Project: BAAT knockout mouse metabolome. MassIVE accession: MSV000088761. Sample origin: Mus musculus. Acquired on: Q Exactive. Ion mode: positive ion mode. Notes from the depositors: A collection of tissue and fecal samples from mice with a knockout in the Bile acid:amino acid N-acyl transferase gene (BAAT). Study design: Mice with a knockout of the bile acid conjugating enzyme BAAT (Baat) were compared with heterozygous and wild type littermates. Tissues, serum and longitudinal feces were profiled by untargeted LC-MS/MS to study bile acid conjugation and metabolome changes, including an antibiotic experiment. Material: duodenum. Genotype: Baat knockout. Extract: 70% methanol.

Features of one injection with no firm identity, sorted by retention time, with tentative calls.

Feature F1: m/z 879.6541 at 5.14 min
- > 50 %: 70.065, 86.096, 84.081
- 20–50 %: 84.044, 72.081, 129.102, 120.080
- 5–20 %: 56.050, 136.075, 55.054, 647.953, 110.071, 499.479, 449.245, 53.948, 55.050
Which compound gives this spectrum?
Small ions: 136.075 C8H10NO+, 129.102 C6H13N2O+, 120.080 C8H10N+, 110.071 C5H8N3+, 86.096 C5H12N+, 84.081 C5H10N+, 84.044 C4H6NO+, 72.081 C4H10N+, 70.065 C4H8N+, 56.050 C3H6N+, 55.054 C4H7+. Commonly read as 120.080 (phenylalanine immonium), 86.096 (leucine or isoleucine immonium), 84.081 (lysine or pipecolate immonium), though other structures fit.

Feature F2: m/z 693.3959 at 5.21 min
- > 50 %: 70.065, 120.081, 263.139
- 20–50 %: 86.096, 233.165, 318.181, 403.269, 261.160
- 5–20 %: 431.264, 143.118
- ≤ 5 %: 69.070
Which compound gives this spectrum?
Ion C37H53N6O7+, likely [M+H]+ of C37H52N6O7; structure open. Confidence 0.79.
Peak assignments: m/z 431.264 C23H35N4O4+; m/z 318.181 C17H24N3O3+; m/z 263.139 C14H19N2O3+; m/z 261.160 C15H21N2O2+; m/z 233.165 C14H21N2O+; m/z 143.118 C7H15N2O+; m/z 120.081 C8H10N+; m/z 86.096 C5H12N+; m/z 70.065 C4H8N+
Possible structures for C37H52N6O7 [M+H]+ (probability): 8% CCC(C)C(N)C(=O)NCC(=O)NC(CC(C)C)C(=O)NC(Cc1ccccc1)C(=O)N1CCCC1C(=O)NC(Cc1ccccc1)C(=O)O (in silico); 7% CCC(C)C(N)C(=O)NCC(=O)NC(C(=O)NC(Cc1ccccc1)C(=O)N1CCCC1C(=O)NC(Cc1ccccc1)C(=O)O)C(C)CC (in silico); 85% not listed

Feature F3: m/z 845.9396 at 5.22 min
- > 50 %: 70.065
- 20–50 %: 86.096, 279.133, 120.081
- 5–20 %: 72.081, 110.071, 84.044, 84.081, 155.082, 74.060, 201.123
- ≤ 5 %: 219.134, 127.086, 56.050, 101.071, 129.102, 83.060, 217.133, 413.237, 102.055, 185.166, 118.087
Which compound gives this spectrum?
Small ions: 155.082 C7H11N2O2+, 120.081 C8H10N+, 110.071 C5H8N3+, 86.096 C5H12N+, 84.081 C5H10N+, 84.044 C4H6NO+, 74.060 C3H8NO+, 72.081 C4H10N+, 70.065 C4H8N+. Commonly read as 120.081 (phenylalanine immonium), 110.071 (histidine immonium), 86.096 (leucine or isoleucine immonium), though other structures fit.
